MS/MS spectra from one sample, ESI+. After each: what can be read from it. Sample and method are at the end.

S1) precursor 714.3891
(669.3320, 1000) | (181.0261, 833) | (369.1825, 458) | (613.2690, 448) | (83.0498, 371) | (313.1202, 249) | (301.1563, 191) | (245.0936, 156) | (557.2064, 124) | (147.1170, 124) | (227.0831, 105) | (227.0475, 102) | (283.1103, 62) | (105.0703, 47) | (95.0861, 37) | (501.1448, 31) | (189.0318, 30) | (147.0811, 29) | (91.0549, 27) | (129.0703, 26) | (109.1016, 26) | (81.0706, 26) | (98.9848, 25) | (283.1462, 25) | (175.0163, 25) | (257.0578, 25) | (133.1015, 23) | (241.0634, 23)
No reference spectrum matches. No formula scored well. Neutral losses: C2H7N to 669.3320. Fragments with one fitting formula: 147.1170 C11H15+, 83.0498 C5H7O+. RT = 851 s

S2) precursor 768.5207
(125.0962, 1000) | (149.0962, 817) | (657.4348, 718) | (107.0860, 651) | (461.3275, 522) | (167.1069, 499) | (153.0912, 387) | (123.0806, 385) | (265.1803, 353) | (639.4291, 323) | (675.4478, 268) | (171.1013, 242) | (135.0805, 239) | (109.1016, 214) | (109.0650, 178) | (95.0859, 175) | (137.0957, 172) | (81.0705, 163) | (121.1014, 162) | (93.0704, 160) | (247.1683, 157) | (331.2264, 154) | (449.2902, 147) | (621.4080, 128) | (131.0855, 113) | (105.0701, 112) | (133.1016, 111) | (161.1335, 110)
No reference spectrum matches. No formula scored well. Fragments with one fitting formula: 149.0962 C10H13O+, 135.0805 C9H11O+, 133.1016 C10H13+, 131.0855 C10H11+, 125.0962 C8H13O+, 123.0806 C8H11O+, 121.1014 C9H13+, 109.1016 C8H13+, 109.0650 C7H9O+, 107.0860 C8H11+, 105.0701 C8H9+, 95.0859 C7H11+, 93.0704 C7H9+, 81.0705 C6H9+. RT = 928 s

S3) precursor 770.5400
(125.0962, 1000) = C8H13O+ | (107.0859, 785) = C8H11+ | (149.0961, 750) = C10H13O+ | (657.4359, 530) = C39H61O8+ | (153.0910, 482) = C9H13O2+ | (123.0806, 463) = C8H11O+ | (167.1066, 363) = C10H15O2+ | (461.3260, 269) = C28H45O5+ | (675.4464, 224) = C39H63O9+ (loss of C3H13NO2) | (135.0805, 223) = C9H11O+ | (265.1795, 210) = C16H25O3+ | (95.0860, 203) = C7H11+ | (171.1017, 193) = C9H15O3+ | (121.1013, 189) = C9H13+ | (109.1015, 188) = C8H13+ | (109.0651, 186) = C7H9O+ | (639.4250, 181) = C39H59O7+ | (93.0704, 161) = C7H9+ | (247.1691, 155) = C16H23O2+ | (133.1012, 153) = C10H13+ | (449.2895, 147) = C26H41O6+ | (81.0705, 145) = C6H9+ | (137.0961, 140) = C9H13O+ | (119.0857, 119) = C9H11+ | (207.1379, 115) = C13H19O2+ | (159.1167, 108) = C12H15+ | (161.1324, 102) = C12H17+ | (111.0807, 102) = C7H11O+
Likely formula C42H72O11 ([M+NH4]+, ion C42H76NO11+). Confidence 0.81. RT = 920 s

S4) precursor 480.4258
(89.0602, 1000) | (435.3684, 887) = C24H51O6+ (loss of C2H7N) | (133.0860, 690) | (239.1489, 375) = C10H23O6+ | (480.4268, 330) = precursor | (71.0862, 208) = C5H11+ | (177.1125, 164) | (85.1018, 157) = C6H13+ | (285.2782, 114) | (95.0861, 108) = C7H11+ | (97.1017, 106) = C7H13+ | (83.0861, 85) = C6H11+ | (81.0704, 74) = C6H9+ | (151.0969, 57) = C6H15O4+ | (109.1013, 56) = C8H13+ | (329.3046, 49) | (107.0709, 46) = C4H11O3+ | (195.1225, 44) = C8H19O5+ | (111.1172, 38) | (123.1169, 38) | (107.0858, 36) | (73.0656, 34) | (74.0970, 33) | (87.0446, 32) | (121.1016, 32) | (241.2523, 31) | (117.0912, 29) | (93.0706, 26)
[M+NH4]+ of C26H54O6; a weak lead is 2-[2-[2-[2-(2-hexadecoxyethoxy)ethoxy]ethoxy]ethoxy]ethanol, CCCCCCCCCCCCCCCCOCCOCCOCCOCCOCCO or something close to it. Confidence 0.55. RT = 861 s.
Candidates for C26H54O6 [M+NH4]+, with the chance of each: 55% 2-[2-[2-[2-(2-hexadecoxyethoxy)ethoxy]ethoxy]ethoxy]ethanol, CCCCCCCCCCCCCCCCOCCOCCOCCOCCOCCO; 45% not listed

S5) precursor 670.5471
(89.0602, 1000) | (71.0862, 385) = C5H11+ | (257.2474, 374) = C16H33O2+ | (85.1018, 339) = C6H13+ | (131.1068, 180) = C7H15O2+ | (177.1122, 94) | (73.0654, 85) = C4H9O+ | (87.0446, 69) = C4H7O2+ | (97.1017, 64) = C7H13+ | (117.0914, 59) = C6H13O2+ | (107.0706, 48) = C4H11O3+ | (213.2216, 47) = C14H29O+ | (99.1172, 47) = C7H15+ | (95.0860, 46) = C7H11+ | (301.2730, 42) | (169.1953, 39) | (83.0862, 39) | (235.1551, 38) | (175.1333, 35) | (109.1020, 33) | (111.1175, 30) | (113.1329, 24) | (81.0708, 23) | (123.1175, 23)
[M+NH4]+ of C35H72O10; a weak lead is CCCCCCCCCCCCCCOCC(C)OCC(C)OCC(C)OCCOCCOCCOCCOCCOCCO or something close to it. Confidence 0.51. RT = 878 s

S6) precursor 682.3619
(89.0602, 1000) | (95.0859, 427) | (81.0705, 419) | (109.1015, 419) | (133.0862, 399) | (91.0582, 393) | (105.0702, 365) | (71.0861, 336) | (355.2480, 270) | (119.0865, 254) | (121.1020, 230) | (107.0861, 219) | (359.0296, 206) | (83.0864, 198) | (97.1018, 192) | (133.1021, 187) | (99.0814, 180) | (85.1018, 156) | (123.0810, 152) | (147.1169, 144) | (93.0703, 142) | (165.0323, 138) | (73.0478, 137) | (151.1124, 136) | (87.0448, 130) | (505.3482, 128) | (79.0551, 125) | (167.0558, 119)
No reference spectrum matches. No formula scored well. Fragments with one fitting formula: 151.1124 C10H15O+, 147.1169 C11H15+, 133.0862 C6H13O3+, 123.0810 C8H11O+, 109.1015 C8H13+, 107.0861 C8H11+, 105.0702 C8H9+, 97.1018 C7H13+, 95.0859 C7H11+, 93.0703 C7H9+, 89.0602 C4H9O2+, 85.1018 C6H13+, 81.0705 C6H9+, 71.0861 C5H11+. Possible markers: 133.0862 (polyethylene glycol unit), 89.0602 (polyethylene glycol unit). RT = 854 s

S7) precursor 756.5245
(107.0859, 1000) = C8H11+ | (125.0962, 801) = C8H13O+ | (185.1173, 770) = C10H17O3+ | (153.0910, 524) = C9H13O2+ | (149.0961, 459) = C10H13O+ | (671.4510, 456) = C40H63O8+ (loss of CH11NO3) | (167.1067, 450) = C10H15O2+ | (123.0807, 311) = C8H11O+ | (135.0805, 217) = C9H11O+ | (689.4617, 209) = C40H65O9+ (loss of CH9NO2) | (461.3258, 201) = C28H45O5+ | (265.1798, 198) = C16H25O3+ | (95.0860, 141) = C7H11+ | (109.1014, 141) = C8H13+ | (93.0704, 125) = C7H9+ | (653.4408, 124) = C40H61O7+ | (121.1013, 123) = C9H13+ | (81.0705, 112) = C6H9+ | (756.5190, 101) = precursor | (247.1692, 94) = C16H23O2+ | (139.1117, 91) = C9H15O+ | (133.1012, 90) = C10H13+ | (177.1276, 88) = C12H17O+ | (109.0651, 85) = C7H9O+ | (207.1380, 83) = C13H19O2+ | (159.1170, 81) = C12H15+ | (137.0960, 76) = C9H13O+ | (111.0806, 75) = C7H11O+
Likely formula C41H70O11 ([M+NH4]+, ion C41H74NO11+). Confidence 1.00. RT = 890 s.
Candidates for C41H70O11 [M+NH4]+, with the chance of each: 8% COC1CC(CC2CCC(C)C(C(C)C(=O)O)O2)OC2(OC(C)(C3CCC(C)(C4OC(C5OC(CO)(OC)C(C)CC5C)CC4C)O3)CC2C)C1C; 4% COCC1(O)OC(C2CC(C)C(C3(C)CCC(C4(C)CC(C)C5(OC(CC6CCC(C)C(C(C)C(=O)O)O6)CC(OC)C5C)O4)O3)O2)C(C)CC1C; 4% COC(=O)C(C)C1OC(CC2CC(OC)C(C)C3(O2)OC(C)(C2CCC(C)(C4OC(C5OC(O)(CO)C(C)CC5C)CC4C)O2)CC3C)CCC1C (in silico); 4% COC1CC(CC(O)CCC(C)C=C(C)C(=O)O)OC2(OC(C)(C3CCC(C)(C4OC(C5OC(OC)(OC)C(C)CC5C)CC4C)O3)CC2C)C1C; 80% not listed

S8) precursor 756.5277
(107.0860, 1000) = C8H11+ | (125.0963, 957) = C8H13O+ | (149.0962, 639) = C10H13O+ | (153.0912, 465) = C9H13O2+ | (671.4488, 460) | (123.0806, 425) = C8H11O+ | (167.1068, 406) = C10H15O2+ | (135.0806, 356) = C9H11O+ | (185.1172, 328) = C10H17O3+ | (95.0860, 311) = C7H11+ | (93.0704, 284) = C7H9+ | (109.1018, 271) = C8H13+ | (121.1014, 268) = C9H13+ | (265.1801, 264) = C16H25O3+ | (81.0706, 243) = C6H9+ | (689.4611, 204) | (279.1597, 195) = C16H23O4+ | (109.0652, 189) = C7H9O+ | (133.1011, 166) = C10H13+ | (97.0652, 143) = C6H9O+ | (159.1171, 137) = C12H15+ | (171.1018, 125) = C9H15O3+ | (99.0809, 125) = C6H11O+ | (137.0967, 121) = C9H13O+ | (119.0857, 121) = C9H11+ | (135.1171, 121) = C10H15+ | (653.4368, 120) | (139.1121, 117) = C9H15O+
Likely formula C41H70O11 ([M+NH4]+, ion C41H74NO11+). Confidence 0.98. RT = 866 s.
Candidates for C41H70O11 [M+NH4]+, with the chance of each: 8% COC1CC(CC2CCC(C)C(C(C)C(=O)O)O2)OC2(OC(C)(C3CCC(C)(C4OC(C5OC(CO)(OC)C(C)CC5C)CC4C)O3)CC2C)C1C; 4% COCC1(O)OC(C2CC(C)C(C3(C)CCC(C4(C)CC(C)C5(OC(CC6CCC(C)C(C(C)C(=O)O)O6)CC(OC)C5C)O4)O3)O2)C(C)CC1C; 4% COC(=O)C(C)C1OC(CC2CC(OC)C(C)C3(O2)OC(C)(C2CCC(C)(C4OC(C5OC(O)(CO)C(C)CC5C)CC4C)O2)CC3C)CCC1C (in silico); 4% COC1CC(CC(O)CCC(C)C=C(C)C(=O)O)OC2(OC(C)(C3CCC(C)(C4OC(C5OC(OC)(OC)C(C)CC5C)CC4C)O3)CC2C)C1C; 80% not listed

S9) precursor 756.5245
(125.0962, 1000) = C8H13O+ | (149.0961, 833) = C10H13O+ | (107.0859, 791) = C8H11+ | (657.4361, 658) = C39H61O8+ (loss of C2H13NO3) | (153.0910, 463) = C9H13O2+ | (123.0806, 416) = C8H11O+ | (167.1066, 357) = C10H15O2+ | (461.3258, 282) = C28H45O5+ | (265.1792, 262) | (675.4455, 259) | (639.4257, 244) = C39H59O7+ | (171.1019, 228) = C9H15O3+ | (135.0805, 228) = C9H11O+ | (109.1014, 207) = C8H13+ | (95.0860, 202) = C7H11+ | (121.1014, 188) = C9H13+ | (247.1690, 184) = C16H23O2+ | (109.0652, 155) = C7H9O+ | (756.5217, 152) = precursor | (449.2896, 151) = C26H41O6+ | (137.0961, 145) = C9H13O+ | (81.0704, 144) = C6H9+ | (93.0703, 143) = C7H9+ | (133.1012, 131) = C10H13+ | (207.1378, 130) = C13H19O2+ | (111.0808, 114) = C7H11O+ | (159.1170, 110) = C12H15+ | (331.2256, 105)
[M+NH4]+ of C41H70O11; a weak lead is COCC1(O)OC(C2CC(C)C(C3(C)CCC(C4(C)CC(C)C5(OC(CC6CCC(C)C(C(C)C(=O)O)O6)CC(OC)C5C)O4)O3)O2)C(C)CC1C or something close to it. Confidence 0.52. RT = 916 s

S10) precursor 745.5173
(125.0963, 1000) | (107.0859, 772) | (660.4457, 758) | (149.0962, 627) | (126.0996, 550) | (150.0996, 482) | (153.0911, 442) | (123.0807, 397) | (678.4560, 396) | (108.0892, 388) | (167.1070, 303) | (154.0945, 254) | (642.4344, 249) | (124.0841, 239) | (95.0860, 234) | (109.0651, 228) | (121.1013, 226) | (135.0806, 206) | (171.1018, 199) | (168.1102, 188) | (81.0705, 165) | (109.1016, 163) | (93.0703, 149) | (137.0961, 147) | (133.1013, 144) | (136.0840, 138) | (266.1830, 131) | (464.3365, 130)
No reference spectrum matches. No formula scored well. Fragments with one fitting formula: 171.1018 C9H15O3+, 167.1070 C10H15O2+, 149.0962 C10H13O+, 137.0961 C9H13O+, 135.0806 C9H11O+, 133.1013 C10H13+, 125.0963 C8H13O+, 123.0807 C8H11O+, 121.1013 C9H13+, 109.1016 C8H13+, 109.0651 C7H9O+, 107.0859 C8H11+, 95.0860 C7H11+, 93.0703 C7H9+, 81.0705 C6H9+. RT = 924 s

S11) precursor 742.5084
(125.0962, 1000) = C8H13O+ | (107.0859, 821) = C8H11+ | (149.0961, 743) = C10H13O+ | (153.0909, 494) = C9H13O2+ | (657.4355, 479) = C39H61O8+ (loss of CH11NO3) | (123.0806, 441) = C8H11O+ | (167.1066, 346) = C10H15O2+ | (311.2944, 283) = C20H39O2+ | (742.5076, 254) = precursor | (95.0860, 254) = C7H11+ | (675.4459, 236) | (135.0804, 227) = C9H11O+ | (265.1796, 214) = C16H25O3+ | (121.1014, 212) = C9H13+ | (171.1017, 210) = C9H15O3+ | (109.1015, 197) = C8H13+ | (461.3263, 185) = C28H45O5+ | (109.0651, 176) = C7H9O+ | (93.0704, 175) = C7H9+ | (639.4243, 157) | (81.0705, 151) = C6H9+ | (247.1691, 150) = C16H23O2+ | (449.2896, 146) = C26H41O6+ | (207.1378, 132) = C13H19O2+ | (133.1012, 132) = C10H13+ | (137.0961, 130) = C9H13O+ | (111.0808, 115) = C7H11O+ | (119.0857, 112) = C9H11+
[M+NH4]+ of C40H68O11; best candidate, uncertain: Nigericin, COC1CC(CC2CCC(C)C(C(C)C(=O)O)O2)OC2(OC(C)(C3CCC(C)(C4OC(C5OC(O)(CO)C(C)CC5C)CC4C)O3)CC2C)C1C. Confidence 0.53. RT = 916 s.
Candidates for C40H68O11 [M+NH4]+, with the chance of each: 53% Nigericin, COC1CC(CC2CCC(C)C(C(C)C(=O)O)O2)OC2(OC(C)(C3CCC(C)(C4OC(C5OC(O)(CO)C(C)CC5C)CC4C)O3)CC2C)C1C; 12% Abierixin, COC1CC(CC(O)CCC(C)C=C(C)C(=O)O)OC2(OC(C)(C3CCC(C)(C4OC(C5OC(O)(CO)C(C)CC5C)CC4C)O3)CC2C)C1C; 4% CC1CC(C)C(O)(CO)OC1C1CC(C)C(C2(C)CCC(C3(C)CC(C)C4(OC(CC5CCC(C)C(C(C)C(=O)O)O5)CC(CO)C4C)O3)O2)O1; 31% not listed

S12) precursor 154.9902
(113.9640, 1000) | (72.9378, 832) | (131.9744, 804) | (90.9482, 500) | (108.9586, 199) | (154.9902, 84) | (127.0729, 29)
Likely inorganic or metal-containing ion. Confidence 0.80. RT = 935 s

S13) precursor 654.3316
(637.3054, 1000) = C33H51O8P2+ (loss of NH3) | (337.0236, 224) = C11H15O8P2+ | (147.1169, 220) = C11H15+ | (393.0862, 140) = C15H23O8P2+ | (83.0497, 122) = C5H7O+ | (581.2404, 53) | (525.1804, 47) = C25H35O8P2+ | (260.9925, 44) = C5H11O8P2+ | (251.0465, 36) | (105.0705, 29) | (91.0548, 29) | (119.0858, 24)
[M+NH4]+ of C33H50O8P2; best candidate, uncertain: CC(C)(C)c1ccc(OP2(=O)OCC3(CO2)COP(=O)(Oc2ccc(C(C)(C)C)cc2C(C)(C)C)OC3)c(C(C)(C)C)c1. Confidence 0.61. RT = 853 s.
Candidates for C33H50O8P2 [M+NH4]+, with the chance of each: 61% CC(C)(C)c1ccc(OP2(=O)OCC3(CO2)COP(=O)(Oc2ccc(C(C)(C)C)cc2C(C)(C)C)OC3)c(C(C)(C)C)c1; 39% not listed

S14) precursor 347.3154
(89.0602, 1000) | (151.0965, 310) = C6H15O4+ | (71.0862, 240) = C5H11+ | (133.0860, 185) | (85.1018, 168) = C6H13+ | (107.0707, 72) = C4H11O3+ | (97.1016, 28) | (81.0705, 28) | (83.0862, 26) | (95.0862, 23)
Likely 2-[2-(2-tetradecoxyethoxy)ethoxy]ethanol, CCCCCCCCCCCCCCOCCOCCOCCO or a close isomer (C20H42O4, [M+H]+). Confidence 0.71. RT = 864 s.
Candidates for C20H42O4 [M+H]+, with the chance of each: 71% 2-[2-(2-tetradecoxyethoxy)ethoxy]ethanol, CCCCCCCCCCCCCCOCCOCCOCCO; 29% not listed

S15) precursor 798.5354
(107.0859, 1000) = C8H11+ | (125.0963, 991) = C8H13O+ | (185.1173, 739) = C10H17O3+ | (149.0961, 539) = C10H13O+ | (153.0910, 474) = C9H13O2+ | (123.0806, 261) = C8H11O+ | (135.0805, 222) = C9H11O+ | (167.1066, 186) = C10H15O2+ | (247.1691, 155) = C16H23O2+ | (671.4501, 154) | (81.0705, 150) = C6H9+ | (503.3379, 123) = C30H47O6+ | (95.0860, 114) = C7H11+ | (109.1015, 109) = C8H13+ | (653.4413, 109) = C40H61O7+ | (109.0652, 105) = C7H9O+ | (731.4740, 103) = C42H67O10+ (loss of CH9NO2) | (93.0704, 103) = C7H9+ | (121.1013, 82) = C9H13+ | (713.4617, 80) = C42H65O9+ (loss of CH11NO3) | (159.1170, 80) = C12H15+ | (119.0859, 77) = C9H11+ | (237.1478, 74) | (133.1013, 72) = C10H13+ | (331.2264, 70) = C21H31O3+ | (177.1274, 68) = C12H17O+ | (83.0862, 67) = C6H11+ | (79.0548, 66) = C6H7+
[M+NH4]+ of C43H72O12; a weak lead is COC(=O)C(C)C1OC(CC2CC(OC)C(C)C3(O2)OC(C)(C2CCC(C)(C4OC(C5OC(O)(COC(C)=O)C(C)CC5C)CC4C)O2)CC3C)CCC1C or something close to it. Confidence 0.52. RT = 905 s.
Candidates for C43H72O12 [M+NH4]+, with the chance of each: 27% COC(=O)C(C)C1OC(CC2CC(OC)C(C)C3(O2)OC(C)(C2CCC(C)(C4OC(C5OC(O)(COC(C)=O)C(C)CC5C)CC4C)O2)CC3C)CCC1C; 3% COC1CC(CC2CCC(C)C(C(C)C(=O)O)O2)OC2(OC(C)(C3CCC(C)(C4OC(C5OC(COC(C)=O)(OC)C(C)CC5C)CC4C)O3)CC2C)C1C (in silico); 70% not listed

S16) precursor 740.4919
(263.1642, 1000) = C16H23O3+ | (139.0755, 745) = C8H11O2+ | (153.0910, 711) = C9H13O2+ | (655.4197, 478) = C39H59O8+ (loss of CH11NO3) | (107.0860, 447) = C8H11+ | (95.0861, 415) = C7H11+ | (165.0911, 412) = C10H13O2+ | (123.0807, 380) = C8H11O+ | (673.4311, 359) = C39H61O9+ (loss of CH9NO2) | (111.0808, 354) = C7H11O+ | (125.0963, 347) = C8H13O+ | (459.3116, 253) = C28H43O5+ | (93.0704, 244) = C7H9+ | (141.0909, 237) = C8H13O2+ | (135.0806, 233) = C9H11O+ | (251.1636, 227) | (109.1014, 225) = C8H13+ | (171.1017, 220) = C9H15O3+ | (405.2639, 217) = C24H37O5+ | (137.0961, 191) = C9H13O+ | (691.4427, 163) = C39H63O10+ (loss of CH7NO) | (121.1015, 154) = C9H13+ | (477.3206, 150) = C28H45O6+ | (133.1013, 150) = C10H13+ | (347.2212, 150) | (139.1116, 149) = C9H15O+ | (119.0859, 148) = C9H11+ | (81.0706, 146) = C6H9+
Likely formula C40H66O11 ([M+NH4]+, ion C40H70NO11+). Confidence 0.89. RT = 921 s

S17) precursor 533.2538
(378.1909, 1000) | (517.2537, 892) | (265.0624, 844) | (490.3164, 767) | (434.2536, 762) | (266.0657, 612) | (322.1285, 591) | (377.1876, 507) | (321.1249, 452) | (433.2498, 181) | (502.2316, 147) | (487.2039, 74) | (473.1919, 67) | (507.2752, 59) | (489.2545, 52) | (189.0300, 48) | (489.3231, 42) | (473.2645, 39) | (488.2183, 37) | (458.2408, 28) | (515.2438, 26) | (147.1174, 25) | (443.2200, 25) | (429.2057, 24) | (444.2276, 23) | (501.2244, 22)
Ion formula probably C33H33N4O3+. This scan alone may not settle the call. RT = 886 s

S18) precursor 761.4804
(729.4550, 1000) = C40H66NaO10+ (loss of CH4O) | (761.4787, 354) = precursor | (685.4644, 115) = C39H66NaO8+ (loss of C2H4O3) | (237.1098, 100) = C11H18NaO4+ | (483.3080, 30)
[M+Na]+ of C41H70O11; a weak lead is COC1CC(CC2CCC(C)C(C(C)C(=O)O)O2)OC2(OC(C)(C3CCC(C)(C4OC(C5OC(CO)(OC)C(C)CC5C)CC4C)O3)CC2C)C1C or something close to it. Confidence 0.51. RT = 907 s.
Candidates for C41H70O11 [M+Na]+, with the chance of each: 9% COC1CC(CC2CCC(C)C(C(C)C(=O)O)O2)OC2(OC(C)(C3CCC(C)(C4OC(C5OC(CO)(OC)C(C)CC5C)CC4C)O3)CC2C)C1C; 4% COC1CC(CC2CCC(C)C(C(C)C(=O)O)O2)OC2(OC(C)(C3CCC(C)(C4OC(C5OC(OC)(OC)C(C)CC5C)CC4C)O3)CC2C)C1C (in silico); 87% not listed

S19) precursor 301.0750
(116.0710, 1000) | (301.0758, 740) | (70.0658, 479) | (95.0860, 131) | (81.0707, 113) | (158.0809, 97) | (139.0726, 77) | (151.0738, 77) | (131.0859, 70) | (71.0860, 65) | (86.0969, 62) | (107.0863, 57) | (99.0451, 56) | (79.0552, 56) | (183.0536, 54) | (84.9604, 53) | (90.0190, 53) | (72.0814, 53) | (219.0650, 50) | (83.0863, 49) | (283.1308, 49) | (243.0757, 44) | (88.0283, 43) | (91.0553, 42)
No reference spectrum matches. No formula scored well. Fragments with one fitting formula: 131.0859 C10H11+, 95.0860 C7H11+, 86.0969 C5H12N+, 72.0814 C4H10N+, 71.0860 C5H11+. RT = 934 s

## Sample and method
Source given for the study: Streptomyces
Mass spectrometer: Q Exactive
Extract: methanol
Title: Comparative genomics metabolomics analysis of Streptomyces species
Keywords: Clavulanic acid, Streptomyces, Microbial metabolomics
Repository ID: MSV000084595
